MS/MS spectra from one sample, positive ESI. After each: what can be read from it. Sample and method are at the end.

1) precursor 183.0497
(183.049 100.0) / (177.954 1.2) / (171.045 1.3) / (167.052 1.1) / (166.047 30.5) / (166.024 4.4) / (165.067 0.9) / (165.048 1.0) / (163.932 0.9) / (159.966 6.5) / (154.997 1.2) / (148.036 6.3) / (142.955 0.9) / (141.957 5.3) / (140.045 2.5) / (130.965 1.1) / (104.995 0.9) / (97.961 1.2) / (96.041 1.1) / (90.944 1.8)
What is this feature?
Tentative composition C6H7N4O3+. RT = 27 s.
Structure candidates for C6H6N4O3 [M+H]+, most likely first: 9% Cn1c(=O)[nH]c(=O)c2c1ncn2O (in silico); 9% 3-hydroxy-9-methylpurine-2,6-dione, Cn1cnc2c(=O)[nH]c(=O)n(O)c21; 5% 3-hydroxy-7-methylpurine-2,6-dione, Cn1cnc2c1c(=O)[nH]c(=O)n2O; 77% not listed
Assigned peaks: m/z 183.049 C6H7N4O3+ precursor; m/z 166.024 C6H4N3O3+; m/z 140.045 C5H6N3O2+

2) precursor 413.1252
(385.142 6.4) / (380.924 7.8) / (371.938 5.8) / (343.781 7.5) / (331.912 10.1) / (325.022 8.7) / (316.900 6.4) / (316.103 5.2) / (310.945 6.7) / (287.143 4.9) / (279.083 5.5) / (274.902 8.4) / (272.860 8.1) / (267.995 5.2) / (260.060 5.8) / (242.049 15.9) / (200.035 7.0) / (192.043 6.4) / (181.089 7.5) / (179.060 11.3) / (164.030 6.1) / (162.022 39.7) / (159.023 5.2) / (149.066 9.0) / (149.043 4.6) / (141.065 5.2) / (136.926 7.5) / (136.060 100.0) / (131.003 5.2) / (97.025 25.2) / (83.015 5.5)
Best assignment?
Tentative composition C15H21N6O6S+. RT = 47 s.
Assigned peaks: m/z 325.022 C11H9N4O6S+; m/z 181.089 C7H17O3S+; m/z 164.030 C3H6N3O5+; m/z 162.022 C5H8NO3S+; m/z 149.043 C5H9O5+; m/z 141.065 C6H9N2O2+

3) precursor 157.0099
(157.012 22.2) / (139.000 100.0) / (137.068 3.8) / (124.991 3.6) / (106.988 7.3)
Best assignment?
Tentatively Malic acid, O=C(O)CC(O)C(=O)O (C4H6O5, [M+Na]+). RT = 35 s.
Structure candidates for C4H6O5 [M+Na]+, most likely first: 66% Malic acid, O=C(O)CC(O)C(=O)O; 34% not listed
Assigned peaks: m/z 157.012 C4H6NaO5+ precursor; m/z 139.000 C4H4NaO4+

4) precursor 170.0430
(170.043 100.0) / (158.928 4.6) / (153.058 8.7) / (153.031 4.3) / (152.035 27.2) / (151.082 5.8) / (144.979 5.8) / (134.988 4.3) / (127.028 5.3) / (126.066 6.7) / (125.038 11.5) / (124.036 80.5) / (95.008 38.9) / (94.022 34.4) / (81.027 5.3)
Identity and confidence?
Tentative composition C7H8NO4+. A better scan would help confirm this. RT = 45 s

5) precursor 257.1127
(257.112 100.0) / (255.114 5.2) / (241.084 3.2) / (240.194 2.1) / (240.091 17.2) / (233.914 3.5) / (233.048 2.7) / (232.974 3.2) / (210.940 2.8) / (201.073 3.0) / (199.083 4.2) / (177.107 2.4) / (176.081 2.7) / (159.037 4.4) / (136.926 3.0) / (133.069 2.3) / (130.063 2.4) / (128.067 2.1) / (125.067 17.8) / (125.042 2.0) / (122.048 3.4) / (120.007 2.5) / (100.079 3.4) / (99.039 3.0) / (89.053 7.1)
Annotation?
Tentative composition C11H17N2O5+. A better scan would help confirm this. RT = 28 s

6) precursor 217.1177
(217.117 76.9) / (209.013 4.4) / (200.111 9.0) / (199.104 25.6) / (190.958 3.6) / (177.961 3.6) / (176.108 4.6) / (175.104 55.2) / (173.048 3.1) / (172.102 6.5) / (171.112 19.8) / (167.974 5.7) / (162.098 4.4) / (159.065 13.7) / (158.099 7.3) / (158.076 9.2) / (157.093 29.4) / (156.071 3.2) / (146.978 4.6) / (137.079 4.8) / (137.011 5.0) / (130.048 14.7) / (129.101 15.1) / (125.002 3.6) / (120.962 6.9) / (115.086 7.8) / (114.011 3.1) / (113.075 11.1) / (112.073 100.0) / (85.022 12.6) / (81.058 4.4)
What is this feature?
[M+H]+ of C9H16N2O4, probably 2,5-Bis(acetylamino)pentanoic acid, CC(=O)NCCCC(NC(C)=O)C(=O)O. RT = 28 s

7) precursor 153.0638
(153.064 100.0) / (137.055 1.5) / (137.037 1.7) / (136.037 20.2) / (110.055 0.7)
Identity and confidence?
Tentative composition C5H10N2NaO2+. A better scan would help confirm this. RT = 26 s.
Assigned peaks: m/z 153.064 C5H10N2NaO2+ precursor; m/z 136.037 C5H7NNaO2+

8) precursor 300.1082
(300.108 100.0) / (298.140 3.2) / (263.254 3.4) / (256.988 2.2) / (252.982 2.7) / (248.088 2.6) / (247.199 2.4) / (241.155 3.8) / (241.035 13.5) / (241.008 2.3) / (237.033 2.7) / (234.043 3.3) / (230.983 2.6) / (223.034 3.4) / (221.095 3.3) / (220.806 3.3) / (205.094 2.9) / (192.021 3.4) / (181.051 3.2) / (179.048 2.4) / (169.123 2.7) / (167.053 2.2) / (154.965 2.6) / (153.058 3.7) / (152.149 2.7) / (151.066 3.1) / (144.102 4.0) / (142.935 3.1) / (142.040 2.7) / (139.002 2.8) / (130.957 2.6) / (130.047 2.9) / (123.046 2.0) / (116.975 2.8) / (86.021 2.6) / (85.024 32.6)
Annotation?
Tentative composition C13H18NO7+. A better scan would help confirm this. RT = 25 s

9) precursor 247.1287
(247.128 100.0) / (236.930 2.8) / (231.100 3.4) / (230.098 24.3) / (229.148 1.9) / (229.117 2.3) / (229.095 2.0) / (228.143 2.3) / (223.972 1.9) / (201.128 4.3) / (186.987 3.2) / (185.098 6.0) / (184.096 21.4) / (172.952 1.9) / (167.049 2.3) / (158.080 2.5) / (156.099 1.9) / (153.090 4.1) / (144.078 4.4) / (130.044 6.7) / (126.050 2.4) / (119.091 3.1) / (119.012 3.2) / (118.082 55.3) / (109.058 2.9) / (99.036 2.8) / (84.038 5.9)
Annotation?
The ion is C10H19N2O5+. RT = 35 s

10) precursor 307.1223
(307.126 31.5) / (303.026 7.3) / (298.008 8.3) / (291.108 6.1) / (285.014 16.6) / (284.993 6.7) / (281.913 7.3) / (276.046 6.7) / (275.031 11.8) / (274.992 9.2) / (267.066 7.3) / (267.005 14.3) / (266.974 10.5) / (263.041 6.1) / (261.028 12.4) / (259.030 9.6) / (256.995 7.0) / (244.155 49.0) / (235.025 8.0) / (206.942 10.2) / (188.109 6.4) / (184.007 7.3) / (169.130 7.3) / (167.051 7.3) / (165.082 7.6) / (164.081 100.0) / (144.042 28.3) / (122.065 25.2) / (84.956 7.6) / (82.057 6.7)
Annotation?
The ion is C14H19N4O2S+. A better scan would help confirm this. RT = 31 s

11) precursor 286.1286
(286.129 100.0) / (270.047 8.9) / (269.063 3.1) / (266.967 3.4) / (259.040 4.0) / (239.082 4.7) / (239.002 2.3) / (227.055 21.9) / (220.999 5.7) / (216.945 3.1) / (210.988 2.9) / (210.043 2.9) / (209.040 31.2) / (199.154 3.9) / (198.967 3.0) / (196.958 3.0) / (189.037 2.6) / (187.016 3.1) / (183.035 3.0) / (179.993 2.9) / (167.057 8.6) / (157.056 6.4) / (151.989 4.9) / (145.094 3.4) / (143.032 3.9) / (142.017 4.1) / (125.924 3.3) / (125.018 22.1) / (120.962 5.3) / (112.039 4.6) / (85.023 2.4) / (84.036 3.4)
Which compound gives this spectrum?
The ion is C13H20NO6+. A better scan would help confirm this. RT = 30 s

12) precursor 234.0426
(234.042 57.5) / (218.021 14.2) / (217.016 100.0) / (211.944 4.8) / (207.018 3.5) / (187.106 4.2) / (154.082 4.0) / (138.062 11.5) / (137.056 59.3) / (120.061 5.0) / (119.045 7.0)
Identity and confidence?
The ion is C8H12NO5S+. A better scan would help confirm this. RT = 24 s.
Assigned peaks: m/z 234.042 C8H12NO5S+ precursor; m/z 217.016 C8H9O5S+

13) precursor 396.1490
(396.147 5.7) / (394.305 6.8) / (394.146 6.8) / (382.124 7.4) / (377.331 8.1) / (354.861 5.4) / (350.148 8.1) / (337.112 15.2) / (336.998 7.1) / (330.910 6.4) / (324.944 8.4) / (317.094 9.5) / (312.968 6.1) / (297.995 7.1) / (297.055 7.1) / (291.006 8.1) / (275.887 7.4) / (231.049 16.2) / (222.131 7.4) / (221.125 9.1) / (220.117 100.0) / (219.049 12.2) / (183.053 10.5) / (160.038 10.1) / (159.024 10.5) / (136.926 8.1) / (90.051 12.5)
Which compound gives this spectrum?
Ion C15H26NO11+, likely [M+H]+ of C15H25NO11; structure open. A better scan would help confirm this. RT = 43 s.
Assigned peaks: m/z 396.147 C15H26NO11+ precursor; m/z 337.112 C13H21O10+; m/z 231.049 C9H11O7+; m/z 222.131 C9H20NO5+; m/z 220.117 C9H18NO5+; m/z 219.049 C8H11O7+; m/z 160.038 C9H6NO2+

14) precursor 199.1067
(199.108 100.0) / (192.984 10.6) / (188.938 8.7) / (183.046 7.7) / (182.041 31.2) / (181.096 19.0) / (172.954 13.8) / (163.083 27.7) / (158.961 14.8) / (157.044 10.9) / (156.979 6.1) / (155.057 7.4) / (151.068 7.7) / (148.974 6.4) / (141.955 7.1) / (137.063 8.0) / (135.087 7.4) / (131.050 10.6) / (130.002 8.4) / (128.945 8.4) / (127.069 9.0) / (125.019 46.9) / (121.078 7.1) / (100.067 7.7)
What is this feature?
The ion is C9H15N2O3+. A better scan would help confirm this. RT = 41 s

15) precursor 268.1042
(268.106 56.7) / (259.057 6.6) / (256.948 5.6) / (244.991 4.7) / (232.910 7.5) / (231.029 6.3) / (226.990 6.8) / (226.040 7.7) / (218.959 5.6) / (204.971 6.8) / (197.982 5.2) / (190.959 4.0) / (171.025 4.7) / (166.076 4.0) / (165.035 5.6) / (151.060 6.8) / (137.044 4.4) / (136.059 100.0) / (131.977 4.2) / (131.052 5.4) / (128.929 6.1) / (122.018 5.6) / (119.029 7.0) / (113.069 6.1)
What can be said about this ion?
[M+H]+ of C10H13N5O4; a weak lead is Adenosine, Nc1ncnc2c1ncn2C1OC(CO)C(O)C1O or something close to it. A better scan would help confirm this. RT = 24 s.
Structure candidates for C10H13N5O4 [M+H]+, most likely first: 47% Adenosine, Nc1ncnc2c1ncn2C1OC(CO)C(O)C1O; 3% 5-[(6-aminopurin-9-yl)methyl]oxolane-2,3,4-triol, Nc1ncnc2c1ncn2CC1OC(O)C(O)C1O; 50% not listed
Assigned peaks: m/z 268.106 C10H14N5O4+ precursor; m/z 151.060 C6H7N4O+; m/z 137.044 C5H5N4O+

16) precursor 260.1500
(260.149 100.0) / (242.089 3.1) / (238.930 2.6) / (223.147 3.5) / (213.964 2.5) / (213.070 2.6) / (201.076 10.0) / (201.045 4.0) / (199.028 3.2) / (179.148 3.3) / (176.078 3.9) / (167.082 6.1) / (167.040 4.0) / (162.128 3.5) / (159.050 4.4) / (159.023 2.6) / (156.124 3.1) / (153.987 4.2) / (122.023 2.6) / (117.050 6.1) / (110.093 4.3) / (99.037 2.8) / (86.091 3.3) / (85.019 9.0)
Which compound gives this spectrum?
Tentative composition C12H22NO5+. A better scan would help confirm this. RT = 29 s

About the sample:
Sample origin: Homo sapiens
MS platform: maXis
Run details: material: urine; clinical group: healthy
Dataset: DrugMetabolism
